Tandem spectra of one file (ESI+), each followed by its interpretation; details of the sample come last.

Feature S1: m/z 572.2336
strong (>30%): 261.148 [C16H21O3+]
medium (5-30%): 127.039 [C6H7O3+] 201.127 [C14H17O+] 221.116 [C13H17O3+] 229.123 233.080 [C13H13O4+] 243.138 [C16H19O2+] 251.090 [C13H15O5+] 271.133 271.242 289.143 435.110
weak (<5%): 105.018 159.028 [C6H7O5+] 247.132 [C15H19O3+] 293.307 368.242 457.153
Result: Likely formula C26H34O13 ([M+NH4]+, ion C26H38NO13+). (p = 0.82). RT = 671 s

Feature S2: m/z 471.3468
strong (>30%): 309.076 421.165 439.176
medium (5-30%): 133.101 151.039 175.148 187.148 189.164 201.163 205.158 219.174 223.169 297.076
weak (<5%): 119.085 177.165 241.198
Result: Tentative composition C30H47O4+. Much of the strong signal is not assigned to this ion. RT = 647 s

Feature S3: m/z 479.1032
strong (>30%): 85.028 [C4H5O2+] 109.028 [C6H5O2+] 127.039 [C6H7O3+]
medium (5-30%): 81.033 [C5H5O+] 83.049 [C5H7O+] 87.007 [C3H3O3+] 97.028 [C5H5O2+] 99.044 [C5H7O2+] 105.018 [C3H5O4+] 123.043 [C7H7O2+] 129.018 [C5H5O4+] 151.039 [C8H7O3+] 169.049 [C8H9O4+] 171.029 [C7H7O5+] 187.060 [C8H11O5+] 189.039 [C7H9O6+] 213.039 [C9H9O6+] 253.071
Result: Likely formula C18H22O15 ([M+H]+, ion C18H23O15+). (p = 0.74). RT = 650 s

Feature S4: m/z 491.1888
strong (>30%): 329.136 [C17H22NaO5+ (C6H10O5 lost)]
medium (5-30%): 285.146 [C16H22NaO3+] 329.178 491.190 [precursor]
weak (<5%): 150.130 238.250 246.882 279.223 292.240
Result: Tentative composition C23H32NaO10+. (p = 0.69). RT = 648 s

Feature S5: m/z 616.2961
strong (>30%): 127.039 [C6H7O3+] 269.190 [C19H25O+] 287.200 [C19H27O2+]
medium (5-30%): 85.028 [C4H5O2+] 95.085 [C7H11+] 97.028 [C5H5O2+] 105.018 [C3H5O4+] 109.028 [C6H5O2+] 145.049 [C6H9O4+] 147.029 [C5H7O5+] 159.028 [C6H7O5+] 225.164 [C17H21+] 227.179 [C17H23+] 241.195 [C18H25+] 243.174 [C17H23O+] 251.179 [C19H23+] 259.207 297.185 [C20H25O2+]
Result: Tentative composition C29H46NO13+. (p = 0.59). RT = 664 s

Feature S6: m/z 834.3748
strong (>30%): 85.028 [C4H5O2+] 109.028 [C6H5O2+] 127.039 [C6H7O3+] 159.028 [C6H7O5+] 257.226 [C19H29+]
medium (5-30%): 81.033 [C5H5O+] 97.028 [C5H5O2+] 99.044 [C5H7O2+] 105.018 [C3H5O4+] 145.049 [C6H9O4+] 161.131 [C12H17+] 175.148 [C13H19+] 189.039 [C7H9O6+] 213.039 [C9H9O6+] 231.049 [C9H11O7+] 273.060 [C11H13O8+] 275.236 [C19H31O+] 303.233
Result: Likely formula C38H56O19 ([M+NH4]+, ion C38H60NO19+). (p = 0.86). RT = 657 s

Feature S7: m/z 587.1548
strong (>30%): 285.076 [C16H13O5+]
medium (5-30%): 447.108
weak (<5%): 137.023 299.092 311.092 393.097 435.107 [C24H19O8+ (C8H8O3 lost)] 569.113
Result: Tentative composition C32H27O11+. (p = 0.83). RT = 661 s

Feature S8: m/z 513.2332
strong (>30%): 205.159 [C14H21O+] 265.180 [C16H25O3+]
medium (5-30%): 247.169 [C16H23O2+]
weak (<5%): 187.147
Result: Tentative composition C25H37O11+. (p = 0.85). RT = 663 s

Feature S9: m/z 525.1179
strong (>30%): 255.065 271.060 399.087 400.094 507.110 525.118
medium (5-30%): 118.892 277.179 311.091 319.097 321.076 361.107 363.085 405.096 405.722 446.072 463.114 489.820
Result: Tentative composition C30H21O9+. Another ion of the same compound would help confirm this. RT = 659 s

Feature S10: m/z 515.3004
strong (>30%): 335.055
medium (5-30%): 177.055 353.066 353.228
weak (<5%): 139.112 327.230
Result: Tentative composition C30H43O7+. This scan alone may not settle the call. Much of the strong signal is not assigned to this ion. RT = 673 s

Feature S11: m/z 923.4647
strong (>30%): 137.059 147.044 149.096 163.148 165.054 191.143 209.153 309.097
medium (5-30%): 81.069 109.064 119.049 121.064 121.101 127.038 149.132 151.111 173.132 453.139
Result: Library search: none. No formula scored well. Fragments with one fitting formula: 173.132 C13H17+, 163.148 C12H19+, 151.111 C10H15O+, 149.132 C11H17+, 149.096 C10H13O+, 137.059 C8H9O2+, 127.038 C6H7O3+, 121.101 C9H13+, 121.064 C8H9O+, 109.064 C7H9O+, 81.069 C6H9+. RT = 645 s

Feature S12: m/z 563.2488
strong (>30%): 269.190 [C19H25O+] 287.200 [C19H27O2+]
medium (5-30%): 127.039 [C6H7O3+] 145.101 [C11H13+] 171.116 [C13H15+] 173.132 [C13H17+] 189.126 [C13H17O+] 209.133 [C16H17+] 211.147 [C16H19+] 223.147 [C17H19+] 225.163 [C17H21+] 227.180 241.158 [C17H21O+] 241.194 [C18H25+] 251.179 [C19H23+] 285.183 [C19H25O2+] 295.226 [C18H31O3+] 297.185
Result: Tentative composition C29H39O11+. (p = 0.63). RT = 665 s

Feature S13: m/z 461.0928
strong (>30%): 127.038 [C6H7O3+] 299.091
medium (5-30%): 81.033 [C5H5O+] 85.028 [C4H5O2+] 97.028 [C5H5O2+] 99.043 [C5H7O2+] 109.028 [C6H5O2+] 171.029 [C7H7O5+] 213.148
weak (<5%): 87.007 91.016 123.043 [C7H7O2+] 145.100 157.085 189.038 193.050 [C10H9O4+] 213.040 341.101
Result: Tentative composition C18H21O14+. Another ion of the same compound would help confirm this. (p = 0.75). RT = 650 s

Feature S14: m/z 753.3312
strong (>30%): 547.288 591.277 709.340 [C34H54NaO14+ (CO2 lost)] 753.329 [precursor]
medium (5-30%): 185.041 [C6H10NaO5+] 505.276 [C26H42NaO8+] 667.330 [C34H51O13+ (CH3NaO3 lost)]
weak (<5%): 108.076 108.086 550.561 691.326 [C34H52NaO13+ (CH2O3 lost)]
Result: Likely formula C35H54O16 ([M+Na]+, ion C35H54NaO16+). (p = 0.81). RT = 643 s

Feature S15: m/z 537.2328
strong (>30%): 289.180 [C18H25O3+]
medium (5-30%): 271.169 [C18H23O2+] 289.143 [C17H21O4+] 345.076 397.070
weak (<5%): 100.880 151.038 177.091 185.096 211.109 213.092 229.162 265.771 321.384 417.105 519.108 528.688
Result: Tentative composition C27H37O11+. (p = 0.73). RT = 675 s

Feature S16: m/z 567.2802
strong (>30%): 243.210 [C18H27+] 255.211 [C19H27+] 273.221 [C19H29O+] 505.205 [C26H33O10+ (C3H10O lost)]
medium (5-30%): 85.028 [C4H5O2+] 109.028 [C6H5O2+] 109.101 [C8H13+] 127.038 [C6H7O3+] 147.117 [C11H15+] 173.132 [C13H17+] 199.148 [C15H19+] 241.195 [C18H25+] 253.195 [C19H25+] 271.205 [C19H27O+] 283.206 299.201 301.216 [C20H29O2+] 363.234
Result: Likely formula C29H42O11 ([M+H]+, ion C29H43O11+). Likely class: Prenol lipids. (p = 0.81). RT = 650 s

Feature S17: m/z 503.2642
strong (>30%): 255.065 [C15H11O4+]
medium (5-30%): 95.085 [C7H11+] 109.028 [C6H5O2+] 111.044 [C6H7O2+] 127.039 [C6H7O3+] 131.085 [C10H11+] 133.101 [C10H13+] 145.101 [C11H13+] 147.117 [C11H15+] 157.100 [C12H13+] 159.116 [C12H15+] 161.133 [C12H17+] 173.132 [C13H17+] 199.230 227.180 243.210 [C18H27+] 253.195 [C19H25+] 255.210 [C19H27+]
Result: Tentative composition C28H39O8+. (p = 0.70). RT = 650 s

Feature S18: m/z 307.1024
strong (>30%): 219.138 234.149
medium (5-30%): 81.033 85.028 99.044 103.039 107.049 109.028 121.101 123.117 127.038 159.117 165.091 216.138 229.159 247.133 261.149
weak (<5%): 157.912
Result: Tentative composition C12H19O9+. The call may need more than this one scan. Much of the strong signal is not assigned to this ion. RT = 671 s

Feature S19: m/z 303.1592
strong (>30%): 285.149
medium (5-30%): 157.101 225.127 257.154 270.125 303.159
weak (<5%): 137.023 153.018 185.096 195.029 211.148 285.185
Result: Ion formula C18H23O4+; adduct and structure open. RT = 677 s

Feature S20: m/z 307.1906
strong (>30%): 93.070 [C7H9+] 121.101 [C9H13+ (C9H14O4 lost)] 135.081 [C9H11O+ (C9H16O3 lost)] 145.101 [C11H13+ (C7H14O4 lost)] 159.117 [C12H15+ (C6H12O4 lost)] 171.117 [C13H15+ (C5H12O4 lost)] 185.133 [C14H17+ (C4H10O4 lost)] 187.112 [C13H15O+ (C5H12O3 lost)] 203.143 [C14H19O+ (C4H8O3 lost)] 213.128 [C15H17O+ (C3H10O3 lost)] 229.159
medium (5-30%): 81.070 [C6H9+] 95.086 [C7H11+] 119.086 [C9H11+ (C9H16O4 lost)] 169.101 173.096 [C12H13O+ (C6H14O3 lost)] 231.138 [C15H19O2+ (C3H8O2 lost)] 233.117
Result: Ion formula C18H27O4+; adduct and structure open. (p = 1.00). RT = 654 s

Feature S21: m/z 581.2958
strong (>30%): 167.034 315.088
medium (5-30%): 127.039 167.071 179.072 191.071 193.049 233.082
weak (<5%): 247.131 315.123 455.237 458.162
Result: Tentative composition C30H45O11+. Another ion of the same compound would help confirm this. RT = 647 s

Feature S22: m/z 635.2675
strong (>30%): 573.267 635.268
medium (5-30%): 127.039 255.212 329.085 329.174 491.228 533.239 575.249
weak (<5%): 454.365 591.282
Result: Ion formula C30H44NaO13+; adduct and structure open. This scan alone may not settle the call. RT = 674 s

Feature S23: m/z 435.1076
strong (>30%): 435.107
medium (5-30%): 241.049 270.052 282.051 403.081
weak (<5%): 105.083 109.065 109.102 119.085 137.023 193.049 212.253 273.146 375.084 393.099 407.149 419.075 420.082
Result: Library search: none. No formula scored well. Fragments with one fitting formula: 119.085 C9H11+, 109.065 C7H9O+. RT = 648 s

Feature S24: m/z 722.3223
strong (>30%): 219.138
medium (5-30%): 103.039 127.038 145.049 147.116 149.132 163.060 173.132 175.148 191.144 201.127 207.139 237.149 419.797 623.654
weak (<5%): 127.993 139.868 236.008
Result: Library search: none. No formula scored well. Fragments with one fitting formula: 173.132 C13H17+, 163.060 C6H11O5+, 149.132 C11H17+, 147.116 C11H15+, 145.049 C6H9O4+, 127.038 C6H7O3+, 103.039 C4H7O3+. RT = 646 s

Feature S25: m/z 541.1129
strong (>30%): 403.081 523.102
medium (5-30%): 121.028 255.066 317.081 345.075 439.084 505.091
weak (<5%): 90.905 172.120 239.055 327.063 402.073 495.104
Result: Likely formula C30H20O10 ([M+H]+, ion C30H21O10+). RT = 677 s

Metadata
Organism: Sorghum bicolor
Mass spectrometer: Orbitrap Fusion
This injection: material: root; strain: accession PI29; method: HSS T3 reversed-phase LC, positive ESI, Orbitrap Fusion
Project: Sorghum Root Metabolomics
Keywords: Sorghum, root, plant
